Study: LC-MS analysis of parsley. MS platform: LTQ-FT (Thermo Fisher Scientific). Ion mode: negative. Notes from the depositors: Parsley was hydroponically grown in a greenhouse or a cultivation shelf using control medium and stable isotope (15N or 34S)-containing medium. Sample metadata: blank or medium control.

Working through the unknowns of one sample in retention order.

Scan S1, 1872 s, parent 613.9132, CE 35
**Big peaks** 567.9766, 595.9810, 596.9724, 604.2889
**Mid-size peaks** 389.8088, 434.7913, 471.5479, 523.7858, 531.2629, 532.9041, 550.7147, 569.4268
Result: Reads as inorganic or metal-containing ion. (p = 0.65)

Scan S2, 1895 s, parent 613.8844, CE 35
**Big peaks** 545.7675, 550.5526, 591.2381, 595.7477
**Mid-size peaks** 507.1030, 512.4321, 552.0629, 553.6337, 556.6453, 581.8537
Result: Reads as inorganic or metal-containing ion. (p = 0.65) The spectrum may be mixed.

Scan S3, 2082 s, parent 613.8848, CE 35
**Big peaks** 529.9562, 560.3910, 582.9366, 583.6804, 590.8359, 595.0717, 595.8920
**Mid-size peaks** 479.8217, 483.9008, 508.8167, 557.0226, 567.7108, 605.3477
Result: Reads as inorganic or metal-containing ion. (p = 0.65) The spectrum may be mixed.

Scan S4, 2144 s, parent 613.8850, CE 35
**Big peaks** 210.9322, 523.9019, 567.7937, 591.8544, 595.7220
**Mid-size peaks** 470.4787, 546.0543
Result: Reads as inorganic or metal-containing ion. (p = 0.65) The spectrum may be mixed.

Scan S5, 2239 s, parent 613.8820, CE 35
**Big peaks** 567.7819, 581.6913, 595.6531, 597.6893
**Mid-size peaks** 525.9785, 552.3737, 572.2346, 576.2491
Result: Reads as inorganic or metal-containing ion. (p = 0.65)

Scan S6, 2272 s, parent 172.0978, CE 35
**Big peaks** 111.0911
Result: Best ion formula, uncertain: C8H14NO3-.

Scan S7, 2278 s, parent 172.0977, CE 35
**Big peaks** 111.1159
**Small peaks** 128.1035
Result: Ion C8H14NO3-, likely [M-H]- of C8H15NO3; structure open. Much of the strong signal is not assigned to this ion.

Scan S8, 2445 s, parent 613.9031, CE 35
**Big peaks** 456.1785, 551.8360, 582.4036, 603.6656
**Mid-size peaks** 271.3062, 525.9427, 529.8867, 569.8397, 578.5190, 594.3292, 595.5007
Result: Reads as inorganic or metal-containing ion. (p = 0.65)

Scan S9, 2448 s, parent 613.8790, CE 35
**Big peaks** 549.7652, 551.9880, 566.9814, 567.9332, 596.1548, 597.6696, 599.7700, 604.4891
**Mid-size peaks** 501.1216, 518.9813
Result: Reads as inorganic or metal-containing ion. (p = 0.65) The spectrum may be mixed.

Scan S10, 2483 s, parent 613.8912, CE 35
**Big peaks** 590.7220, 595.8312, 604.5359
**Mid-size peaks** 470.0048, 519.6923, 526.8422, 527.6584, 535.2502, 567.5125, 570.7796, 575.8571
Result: Reads as inorganic or metal-containing ion. (p = 0.65)

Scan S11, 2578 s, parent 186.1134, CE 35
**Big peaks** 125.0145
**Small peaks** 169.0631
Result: Best ion formula, uncertain: C9H16NO3-. Much of the strong signal is not assigned to this ion.

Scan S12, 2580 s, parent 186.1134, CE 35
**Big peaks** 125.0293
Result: Best ion formula, uncertain: C9H16NO3-. Much of the strong signal is not assigned to this ion. The spectrum may be mixed.

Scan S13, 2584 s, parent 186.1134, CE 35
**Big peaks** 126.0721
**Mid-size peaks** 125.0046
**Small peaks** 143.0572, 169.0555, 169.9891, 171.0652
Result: Best ion formula, uncertain: C9H16NO3-. Much of the strong signal is not assigned to this ion.

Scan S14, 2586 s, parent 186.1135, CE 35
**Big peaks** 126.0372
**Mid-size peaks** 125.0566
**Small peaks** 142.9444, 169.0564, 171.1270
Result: Best ion formula, uncertain: C9H16NO3-. Much of the strong signal is not assigned to this ion. The spectrum may be mixed.

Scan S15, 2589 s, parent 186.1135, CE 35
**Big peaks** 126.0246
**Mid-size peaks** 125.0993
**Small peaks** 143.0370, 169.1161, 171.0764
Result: Best ion formula, uncertain: C9H16NO3-. Much of the strong signal is not assigned to this ion. The spectrum may be mixed.
